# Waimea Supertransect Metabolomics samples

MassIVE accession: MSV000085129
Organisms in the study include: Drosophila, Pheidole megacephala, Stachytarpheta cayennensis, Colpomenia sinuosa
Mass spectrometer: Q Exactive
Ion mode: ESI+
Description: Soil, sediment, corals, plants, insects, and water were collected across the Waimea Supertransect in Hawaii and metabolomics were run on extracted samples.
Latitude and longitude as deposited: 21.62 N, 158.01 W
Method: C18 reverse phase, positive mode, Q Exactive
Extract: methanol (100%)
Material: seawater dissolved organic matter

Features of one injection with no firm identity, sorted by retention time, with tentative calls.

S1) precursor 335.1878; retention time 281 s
159.1169 | 344 "C12H15+ loss of C7H12O5" / 187.1117 | 355 "C13H15O+ loss of C6H12O4" / 215.1066 | 460 "C14H15O2+ loss of C5H12O3" / 229.1225 | 398 "C15H17O2+ loss of C4H10O3" / 243.1017 | 424 / 257.1178 | 437 "C16H17O3+ loss of C3H10O2"
257.1536 | 502 "C17H21O2+ loss of C2H6O3" / 275.1283 | 475 "C16H19O4+ loss of C3H8O" / 275.1627 | 433 / 285.1494 | 415 "C18H21O3+ loss of CH6O2" / 303.1230 | 527 / 303.1593 | 452 "C18H23O4+ loss of CH4O"
317.1756 | 458 "C19H25O4+ loss of H2O" / 335.1854 | 999 "C19H27O5+ precursor"
Call: Composition C19H27O5+; not identified further.

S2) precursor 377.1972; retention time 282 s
119.0858 | 312 "C9H11+" / 215.1065 | 357 "C14H15O2+ loss of C7H14O4" / 225.1276 | 331 "C16H17O+ loss of C5H12O5" / 253.1585 | 325 "C18H21O+ loss of C3H8O5" / 257.1169 | 345 "C16H17O3+ loss of C5H12O3" / 281.1539 | 405 "C19H21O2+ loss of C2H8O4"
285.1133 | 335 / 285.1491 | 366 "C18H21O3+ loss of C3H8O3" / 299.1648 | 601 "C19H23O3+ loss of C2H6O3" / 327.1596 | 473 "C20H23O4+ loss of CH6O2" / 345.1339 | 363 / 345.1707 | 894 "C20H25O5+ loss of CH4O"
359.1855 | 475 "C21H27O5+ loss of H2O" / 377.1961 | 999 "C21H29O6+ precursor"
Call: Best ion formula, uncertain: C21H29O6+.

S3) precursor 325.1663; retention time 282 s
107.0860 | 650 "C8H11+" / 137.0599 | 400 "C8H9O2+ loss of C9H16O4" / 149.0963 | 569 "C10H13O+ loss of C7H12O5" / 159.1171 | 484 "C12H15+ loss of C5H10O6" / 173.0963 | 547 "C12H13O+ loss of C5H12O5" / 187.1122 | 759 "C13H15O+ loss of C4H10O5"
191.1071 | 415 "C12H15O2+ loss of C5H10O4" / 205.1227 | 829 "C13H17O2+ loss of C4H8O4" / 215.1070 | 656 "C14H15O2+ loss of C3H10O4" / 219.1020 | 524 "C13H15O3+ loss of C4H10O3" / 233.1175 | 999 "C14H17O3+ loss of C3H8O3" / 247.1324 | 484 "C15H19O3+ loss of C2H6O3"
265.1455 | 445 "C15H21O4+ loss of C2H4O2" / 293.1387 | 656 "C16H21O5+ loss of CH4O"
Call: C17H25O6+; most likely C17H24O6 as [M+H]+. No structure assigned.

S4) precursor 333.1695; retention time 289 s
199.1119 | 357 "C14H15O+ loss of C5H10O4" / 213.0911 | 310 "C14H13O2+ loss of C5H12O3" / 215.1065 | 315 "C14H15O2+ loss of C5H10O3" / 227.1067 | 330 "C15H15O2+ loss of C4H10O3" / 241.1226 | 344 "C16H17O2+ loss of C3H8O3" / 255.1380 | 423 "C17H19O2+ loss of C2H6O3"
273.1132 | 392 "C16H17O4+ loss of C3H8O" / 273.1492 | 479 "C17H21O3+ loss of C2H4O2" / 301.1079 | 324 / 301.1445 | 391 "C18H21O4+ loss of CH4O" / 301.1805 | 762 / 315.1595 | 355 "C19H23O4+ loss of H2O"
315.1964 | 390 / 333.1689 | 999 "C19H25O5+ precursor"
Call: Composition C19H25O5+; not identified further.

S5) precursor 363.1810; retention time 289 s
145.1011 | 269 "C11H13+" / 191.0704 | 374 "C11H11O3+ loss of C9H16O3" / 211.1124 | 260 "C15H15O+ loss of C5H12O5" / 225.1273 | 261 "C16H17O+ loss of C4H10O5" / 229.1227 | 330 "C15H17O2+ loss of C5H10O4" / 243.1381 | 293 "C16H19O2+ loss of C4H8O4"
271.1335 | 398 "C17H19O3+ loss of C3H8O3" / 285.1492 | 430 "C18H21O3+ loss of C2H6O3" / 303.1597 | 410 "C18H23O4+ loss of C2H4O2" / 313.1443 | 300 "C19H21O4+ loss of CH6O2" / 331.1550 | 433 "C19H23O5+ loss of CH4O" / 345.1696 | 304 "C20H25O5+ loss of H2O"
345.2039 | 260 / 363.1797 | 999 "C20H27O6+ precursor"
Call: C20H27O6+; most likely C20H26O6 as [M+H]+. No structure assigned.

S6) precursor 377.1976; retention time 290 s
119.0858 | 381 "C9H11+" / 123.0807 | 353 "C8H11O+" / 257.1172 | 438 "C16H17O3+ loss of C5H12O3" / 267.1389 | 362 "C18H19O2+ loss of C3H10O4" / 285.1140 | 404 / 285.1499 | 447 "C18H21O3+ loss of C3H8O3"
299.1294 | 376 "C18H19O4+ loss of C3H10O2" / 299.1659 | 548 "C19H23O3+ loss of C2H6O3" / 317.1395 | 405 "C18H21O5+ loss of C3H8O" / 317.1770 | 429 "C19H25O4+ loss of C2H4O2" / 327.1603 | 466 "C20H23O4+ loss of CH6O2" / 345.1712 | 578 "C20H25O5+ loss of CH4O"
359.2241 | 425 / 377.1957 | 999 "C21H29O6+ precursor"
Call: C21H29O6+; most likely C21H28O6 as [M+H]+. No structure assigned.

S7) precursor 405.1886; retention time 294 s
135.0808 | 124 "C9H11O+" / 147.0444 | 280 "C9H7O2+" / 155.0706 | 172 "C8H11O3+" / 167.0706 | 999 "C9H11O3+" / 173.0965 | 194 "C12H13O+" / 181.0863 | 527 "C10H13O3+"
183.0657 | 149 "C9H11O4+" / 195.1021 | 187 "C11H15O3+" / 201.0914 | 770 "C13H13O2+" / 233.1176 | 417 "C14H17O3+ loss of C8H12O4" / 251.1271 | 197 / 373.1637 | 124
387.1766 | 104 / 405.1879 | 305 "C22H29O7+ precursor"
Call: [M+H]+ of C22H28O7; best candidate, uncertain: Fragransin B2, COc1cc(C2OC(c3cc(OC)c(O)c(OC)c3)C(C)C2C)cc(OC)c1O. This scan alone may not settle the call.
Possible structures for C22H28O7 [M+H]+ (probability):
Fragransin B2, COc1cc(C2OC(c3cc(OC)c(O)c(OC)c3)C(C)C2C)cc(OC)c1O (58%)
not listed (42%)

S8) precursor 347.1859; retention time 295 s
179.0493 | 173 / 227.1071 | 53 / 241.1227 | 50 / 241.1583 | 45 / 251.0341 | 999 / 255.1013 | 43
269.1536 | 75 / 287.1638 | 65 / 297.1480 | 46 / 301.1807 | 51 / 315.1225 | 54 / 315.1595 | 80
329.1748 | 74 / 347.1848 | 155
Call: Composition C20H27O5+; not identified further. Much of the strong signal is not assigned to this ion.
